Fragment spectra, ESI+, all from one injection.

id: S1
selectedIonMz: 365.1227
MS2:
> 227.1067 ... 21 C15H15O2+ (loss of C3H6O6)
> 273.1132 ... 20 C16H17O4+ (loss of C2H4O4)
> 283.1332 ... 18
> 301.1087 ... 21
> 301.1445 ... 26
> 319.1192 ... 20
> 329.1399 ... 20
> 347.1158 ... 31
> 347.1555 ... 31
> 365.1229 ... 100 C18H21O8+ (precursor)
Annotation: Tentative composition C18H21O8+. It comes off at 4.2 min.

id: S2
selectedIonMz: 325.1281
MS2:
> 173.0963 ... 38 C12H13O+ (loss of C4H8O6)
> 201.0909 ... 36 C13H13O2+ (loss of C3H8O5)
> 215.1069 ... 45 C14H15O2+ (loss of C2H6O5)
> 233.1167 ... 40 C14H17O3+ (loss of C2H4O4)
> 243.1018 ... 42 C15H15O3+ (loss of CH6O4)
> 261.1125 ... 71 C15H17O4+ (loss of CH2O2 + H2O)
> 279.1242 ... 51
> 289.1079 ... 45 C16H17O5+ (loss of 2 H2O)
> 307.1207 ... 71
> 325.1296 ... 100 C16H21O7+ (precursor)
Annotation: C16H21O7+; most likely C16H20O7 as [M+H]+. No structure assigned. It comes off at 4.2 min.

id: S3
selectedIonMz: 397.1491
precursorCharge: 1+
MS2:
> 159.0920 ... 81
> 185.0712 ... 51
> 203.0817 ... 56
> 273.1127 ... 52 C16H17O4+ (loss of C3H8O5)
> 287.1284 ... 53 C17H19O4+ (loss of C2H6O5)
> 315.1232 ... 57 C18H19O5+ (loss of CH6O4)
> 333.1344 ... 79 C18H21O6+ (loss of CH2O2 + H2O)
> 361.1291 ... 64 C19H21O7+ (loss of 2 H2O)
> 379.1406 ... 73
> 397.1493 ... 100 C19H25O9+ (precursor)
Annotation: C19H25O9+; most likely C19H24O9 as [M+H]+. No structure assigned. It comes off at 4.2 min.

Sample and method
Source given for the study: environmental samples
Mass spectrometer: Q Exactive
Preparation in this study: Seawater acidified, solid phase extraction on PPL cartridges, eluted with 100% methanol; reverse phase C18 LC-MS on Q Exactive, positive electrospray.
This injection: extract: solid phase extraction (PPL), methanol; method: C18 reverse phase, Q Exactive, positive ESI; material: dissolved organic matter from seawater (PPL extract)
Title: Lab ETNP 2017 and 2018
Tags: DOM, marine metabolomes
Accession: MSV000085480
